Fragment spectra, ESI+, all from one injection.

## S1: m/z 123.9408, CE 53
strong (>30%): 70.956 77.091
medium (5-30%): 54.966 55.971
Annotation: Reads as inorganic or metal-containing ion. (p = 0.65) The spectrum may be mixed. Retention 1515 s.

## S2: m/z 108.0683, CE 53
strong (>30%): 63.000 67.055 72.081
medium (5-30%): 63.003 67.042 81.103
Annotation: Low-mass fragments fit 67.055 C5H7+. No confident formula. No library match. The spectrum may be mixed. Retention 1256 s.

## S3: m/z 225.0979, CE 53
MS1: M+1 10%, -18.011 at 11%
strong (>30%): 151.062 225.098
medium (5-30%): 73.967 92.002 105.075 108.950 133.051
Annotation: Low-mass fragments fit 151.062 C6H7N4O+, 133.051 C6H5N4+. Candidate ion formulas, none certain: C9H13N4O3+ (48% of fragment height). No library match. Retention 1798 s.

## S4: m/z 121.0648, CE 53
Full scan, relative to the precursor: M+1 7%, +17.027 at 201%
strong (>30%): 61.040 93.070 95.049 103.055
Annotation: Ion formula C8H9O+; adduct and structure open. (p = 1.00). Retention 1124 s.
Peak formulas, by exact mass: 103.055 = C8H7+ (loss of H2O); 95.049 = C6H7O+ (loss of C2H2); 93.070 = C7H9+ (loss of CO)

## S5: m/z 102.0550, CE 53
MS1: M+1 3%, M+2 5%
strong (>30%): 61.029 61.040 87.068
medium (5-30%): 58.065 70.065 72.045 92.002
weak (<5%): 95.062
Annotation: Ion formula C4H8NO2+; adduct and structure open. Possibly formed in the source. Some main peaks are unassigned, so the spectrum may be mixed. Retention 1102 s.

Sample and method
Mass spectrometer: Thermo Q Exactive Orbitrap
Sample: run type: pooled QC; material: Duodenum; treatment group: Quality Control; sample source: Quality Control; chromatography: HILIC; Merck SeQuant ZIC-HILIC (150 x 2.1 mm, 5 µm)
Title: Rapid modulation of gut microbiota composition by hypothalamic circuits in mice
